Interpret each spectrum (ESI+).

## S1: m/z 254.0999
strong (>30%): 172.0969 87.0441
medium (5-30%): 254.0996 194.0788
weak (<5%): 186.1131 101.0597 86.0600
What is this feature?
Tentatively 2-[acetyl(2-acetyloxyethyl)amino]ethyl acetate, CC(=O)OCCN(CCOC(C)=O)C(C)=O (C10H17NO5, [M+Na]+). Likely class: Carboxylic acids and derivatives. Estimated probability 0.65. tR 6.3 min.
Candidates for C10H17NO5 [M+Na]+, with the chance of each: 2-[acetyl(2-acetyloxyethyl)amino]ethyl acetate, CC(=O)OCCN(CCOC(C)=O)C(C)=O (65%); none of these (35%)
Peaks: 254.0996 precursor; 194.0788 C8H13NNaO3+ (loss of C2H4O2); 172.0969 C8H14NO3+ (loss of C2H3NaO2); 87.0441 C4H7O2+

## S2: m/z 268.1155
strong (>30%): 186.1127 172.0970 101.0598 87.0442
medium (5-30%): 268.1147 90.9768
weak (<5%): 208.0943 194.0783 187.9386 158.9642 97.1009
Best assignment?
C11H19NNaO5+; most likely C11H19NO5 as [M+Na]+. No structure assigned. Another ion of the same compound would help confirm this. Estimated probability 0.71. tR 6.3 min.
Peaks: 268.1147 precursor; 186.1127 C9H16NO3+ (loss of C2H3NaO2); 172.0970 C8H14NO3+ (loss of C3H5NaO2); 101.0598 C5H9O2+; 87.0442 C4H7O2+

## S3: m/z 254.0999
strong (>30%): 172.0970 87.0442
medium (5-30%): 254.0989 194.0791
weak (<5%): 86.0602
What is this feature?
Tentatively 2-[acetyl(2-acetyloxyethyl)amino]ethyl acetate, CC(=O)OCCN(CCOC(C)=O)C(C)=O (C10H17NO5, [M+Na]+). Likely class: Carboxylic acids and derivatives. Estimated probability 0.65. tR 6.1 min.
Candidates for C10H17NO5 [M+Na]+, with the chance of each: 2-[acetyl(2-acetyloxyethyl)amino]ethyl acetate, CC(=O)OCCN(CCOC(C)=O)C(C)=O (65%); none of these (35%)
Peaks: 254.0989 precursor; 194.0791 C8H13NNaO3+ (loss of C2H4O2); 172.0970 C8H14NO3+ (loss of C2H3NaO2); 87.0442 C4H7O2+

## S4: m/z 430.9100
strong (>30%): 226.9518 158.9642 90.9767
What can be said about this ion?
Likely inorganic or metal-containing ion. Estimated probability 0.80. tR 6.6 min.

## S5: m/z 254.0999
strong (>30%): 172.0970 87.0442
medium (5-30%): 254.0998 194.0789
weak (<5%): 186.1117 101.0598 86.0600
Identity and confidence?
Tentatively 2-[acetyl(2-acetyloxyethyl)amino]ethyl acetate, CC(=O)OCCN(CCOC(C)=O)C(C)=O (C10H17NO5, [M+Na]+). Estimated probability 0.65. tR 6.4 min.
Candidates for C10H17NO5 [M+Na]+, with the chance of each: 2-[acetyl(2-acetyloxyethyl)amino]ethyl acetate, CC(=O)OCCN(CCOC(C)=O)C(C)=O (65%); none of these (35%)
Peaks: 254.0998 precursor; 194.0789 C8H13NNaO3+ (loss of C2H4O2); 172.0970 C8H14NO3+ (loss of C2H3NaO2); 87.0442 C4H7O2+

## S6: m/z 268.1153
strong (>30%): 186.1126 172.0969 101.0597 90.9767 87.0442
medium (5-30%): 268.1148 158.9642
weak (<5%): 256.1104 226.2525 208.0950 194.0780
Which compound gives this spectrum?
Ion formula probably C11H19NNaO5+. Another ion of the same compound would help confirm this. Estimated probability 0.77. tR 6.5 min.
Peaks: 268.1148 precursor; 186.1126 C9H16NO3+ (loss of C2H3NaO2); 172.0969 C8H14NO3+ (loss of C3H5NaO2); 101.0597 C5H9O2+; 87.0442 C4H7O2+

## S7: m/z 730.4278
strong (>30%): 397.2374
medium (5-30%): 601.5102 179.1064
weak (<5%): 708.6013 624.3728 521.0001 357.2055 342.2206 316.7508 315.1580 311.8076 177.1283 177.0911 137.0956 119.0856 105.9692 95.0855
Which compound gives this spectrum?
Candidate ion formulas, none certain: C39H60N3O10+ (score 0.08, explains 69%). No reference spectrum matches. tR 6.2 min.

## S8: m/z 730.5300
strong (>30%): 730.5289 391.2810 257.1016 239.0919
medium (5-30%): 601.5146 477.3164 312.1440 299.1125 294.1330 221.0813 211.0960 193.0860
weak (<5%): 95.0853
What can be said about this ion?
Tentatively CCCCCC=CCC=CCCCCCCCC(=O)OCC(COP(=O)(O)OC)OC(=O)CCCCCCCC=CCC=CCCCCC or a related isomer (C40H71O8P, [M+NH4]+). What was isolated is the M+2 isotope of that ion. Estimated probability 0.51. tR 6.5 min.

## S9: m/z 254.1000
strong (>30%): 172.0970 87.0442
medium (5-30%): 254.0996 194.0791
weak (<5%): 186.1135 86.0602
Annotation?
Tentatively 2-[acetyl(2-acetyloxyethyl)amino]ethyl acetate, CC(=O)OCCN(CCOC(C)=O)C(C)=O (C10H17NO5, [M+Na]+). Estimated probability 0.65. tR 6.2 min.
Candidates for C10H17NO5 [M+Na]+, with the chance of each: 2-[acetyl(2-acetyloxyethyl)amino]ethyl acetate, CC(=O)OCCN(CCOC(C)=O)C(C)=O (65%); none of these (35%)
Peaks: 254.0996 precursor; 194.0791 C8H13NNaO3+ (loss of C2H4O2); 172.0970 C8H14NO3+ (loss of C2H3NaO2); 87.0442 C4H7O2+

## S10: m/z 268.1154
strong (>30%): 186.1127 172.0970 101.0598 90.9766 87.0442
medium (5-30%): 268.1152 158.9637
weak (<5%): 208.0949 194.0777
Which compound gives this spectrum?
C11H19NNaO5+; most likely C11H19NO5 as [M+Na]+. No structure assigned. Another ion of the same compound would help confirm this. Estimated probability 0.75. tR 6.4 min.
Peaks: 268.1152 precursor; 186.1127 C9H16NO3+ (loss of C2H3NaO2); 172.0970 C8H14NO3+ (loss of C3H5NaO2); 101.0598 C5H9O2+; 87.0442 C4H7O2+

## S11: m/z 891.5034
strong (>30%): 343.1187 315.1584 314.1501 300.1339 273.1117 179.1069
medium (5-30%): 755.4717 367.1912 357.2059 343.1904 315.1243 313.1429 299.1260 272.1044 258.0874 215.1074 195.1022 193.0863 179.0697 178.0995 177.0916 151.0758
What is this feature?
By mass alone: 151.0758 C9H11O2+. No confident formula. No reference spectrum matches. tR 6.5 min.

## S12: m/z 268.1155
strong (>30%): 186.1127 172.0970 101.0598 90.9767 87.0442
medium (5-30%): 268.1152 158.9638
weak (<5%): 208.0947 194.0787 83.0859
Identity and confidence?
Ion formula probably C11H19NNaO5+. Another ion of the same compound would help confirm this. Estimated probability 0.77. tR 6.6 min.
Peaks: 268.1152 precursor; 186.1127 C9H16NO3+ (loss of C2H3NaO2); 172.0970 C8H14NO3+ (loss of C3H5NaO2); 101.0598 C5H9O2+; 87.0442 C4H7O2+

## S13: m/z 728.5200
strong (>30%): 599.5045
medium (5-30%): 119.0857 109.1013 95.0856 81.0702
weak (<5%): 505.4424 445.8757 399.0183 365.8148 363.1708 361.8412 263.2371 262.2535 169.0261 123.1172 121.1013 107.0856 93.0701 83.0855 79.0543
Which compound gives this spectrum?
Likely CCCCCC=CCC=CCCCCCCCC(=O)OCC(COP(=O)(O)OC)OC(=O)CCCCCCCC=CCC=CCCCCC or a close isomer (C40H71O8P, [M+NH4]+). Estimated probability 0.72. tR 6.5 min.
Candidates for C40H71O8P [M+NH4]+, with the chance of each: CCCCCC=CCC=CCCCCCCCC(=O)OCC(COP(=O)(O)OC)OC(=O)CCCCCCCC=CCC=CCCCCC (72%); CCC=CCC=CCC=CCCCCCCCCCC(=O)OC(COC(=O)CCCCCCCC=CCCCCCC)COP(=O)(O)OC (3%); none of these (25%)
Peaks: 599.5045 C39H67O4+; 363.1708 C20H28O4P+; 262.2535 C18H32N+; 119.0857 C9H11+; 109.1013 C8H13+; 95.0856 C7H11+; 81.0702 C6H9+

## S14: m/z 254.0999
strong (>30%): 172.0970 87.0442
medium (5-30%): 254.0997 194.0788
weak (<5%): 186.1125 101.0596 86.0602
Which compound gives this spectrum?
Tentatively 2-[acetyl(2-acetyloxyethyl)amino]ethyl acetate, CC(=O)OCCN(CCOC(C)=O)C(C)=O (C10H17NO5, [M+Na]+). Likely class: Carboxylic acids and derivatives. Estimated probability 0.65. tR 6.5 min.
Candidates for C10H17NO5 [M+Na]+, with the chance of each: 2-[acetyl(2-acetyloxyethyl)amino]ethyl acetate, CC(=O)OCCN(CCOC(C)=O)C(C)=O (65%); none of these (35%)
Peaks: 254.0997 precursor; 194.0788 C8H13NNaO3+ (loss of C2H4O2); 172.0970 C8H14NO3+ (loss of C2H3NaO2); 87.0442 C4H7O2+

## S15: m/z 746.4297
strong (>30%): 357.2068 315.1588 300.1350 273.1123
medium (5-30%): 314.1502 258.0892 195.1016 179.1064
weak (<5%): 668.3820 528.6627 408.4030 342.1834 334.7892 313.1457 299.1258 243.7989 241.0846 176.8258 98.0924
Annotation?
Candidate ion formulas, none certain: C35H65NNaO14+ (score 0.16, explains 84%). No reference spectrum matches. tR 6.1 min.

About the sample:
Sample origin: Zea mays, Bacillus subtilis
Acquired on: Q-Exactive
Preparation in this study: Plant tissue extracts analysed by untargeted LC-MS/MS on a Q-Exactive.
Material: root
Time: time point T4
Data set: Corn Time Laps II
Repository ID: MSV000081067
